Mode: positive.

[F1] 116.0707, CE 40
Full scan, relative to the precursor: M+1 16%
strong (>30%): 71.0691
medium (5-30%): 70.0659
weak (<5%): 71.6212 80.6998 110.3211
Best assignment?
C5H10NO2+; most likely C5H9NO2 as [M+H]+. No structure assigned. Some main peaks are unassigned, so the spectrum may be mixed. Retention 9.1 min.

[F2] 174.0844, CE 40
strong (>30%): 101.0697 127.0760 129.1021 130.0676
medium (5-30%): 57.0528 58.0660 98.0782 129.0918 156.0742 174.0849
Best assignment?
Neutral losses: H2O to 156.0742. No confident formula. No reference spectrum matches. Retention 9.3 min.

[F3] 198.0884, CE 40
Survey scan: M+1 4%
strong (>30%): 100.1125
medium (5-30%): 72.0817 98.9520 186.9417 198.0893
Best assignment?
C6H17NO4P+; most likely C6H16NO4P as [M+H]+. No structure assigned. Likely class: Organic phosphoric acids and derivatives. Estimated probability 0.81. Retention 9.3 min.
Peak formulas, by exact mass: 198.0893: precursor; 100.1125: C6H14N+ (H3PO4 lost); 72.0817: C4H10N+ (C2H7O4P lost)
Structure candidates for C6H16NO4P [M+H]+, most likely first: 2-(diethylamino)ethyl dihydrogen phosphate, CCN(CC)CCOP(=O)(O)O (in silico) 0.11; 2-(butylamino)ethyl dihydrogen phosphate, CCCCNCCOP(=O)(O)O 0.03; none of these 0.86

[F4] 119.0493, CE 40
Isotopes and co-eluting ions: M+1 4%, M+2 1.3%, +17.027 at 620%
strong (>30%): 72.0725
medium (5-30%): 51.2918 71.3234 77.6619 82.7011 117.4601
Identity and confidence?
Ion formula probably C8H7O+. May be an in-source fragment. Some main peaks are unassigned, so the spectrum may be mixed. Retention 9.4 min.

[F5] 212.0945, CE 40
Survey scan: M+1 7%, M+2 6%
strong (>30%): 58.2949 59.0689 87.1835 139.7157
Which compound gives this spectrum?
Ion formula C7H18NO4S+; adduct and structure open. A better scan would help confirm this. Some main peaks are unassigned, so the spectrum may be mixed. Retention 9.4 min.

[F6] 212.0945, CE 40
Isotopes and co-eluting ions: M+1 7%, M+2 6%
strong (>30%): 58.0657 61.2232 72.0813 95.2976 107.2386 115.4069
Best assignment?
Ion formula C7H18NO4S+; adduct and structure open. A better scan would help confirm this. Some main peaks are unassigned, so the spectrum may be mixed. Retention 9.4 min.

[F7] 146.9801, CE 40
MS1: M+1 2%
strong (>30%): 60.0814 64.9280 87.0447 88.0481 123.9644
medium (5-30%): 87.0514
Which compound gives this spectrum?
No confident formula. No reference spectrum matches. Retention 9.7 min.

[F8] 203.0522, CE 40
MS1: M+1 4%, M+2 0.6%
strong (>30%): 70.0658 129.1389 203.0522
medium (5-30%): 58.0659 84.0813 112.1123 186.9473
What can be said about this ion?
No confident formula. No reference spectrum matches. Retention 9.8 min.

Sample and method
Instrument: Thermo Q Exactive Orbitrap
Material: DMEM with 10% fetal bovine serum
Run type: medium control
This injection: group: +DON; chromatography: HILIC; SeQuant ZIC-pHILIC 5um polymer, 150x2.1mm
Study: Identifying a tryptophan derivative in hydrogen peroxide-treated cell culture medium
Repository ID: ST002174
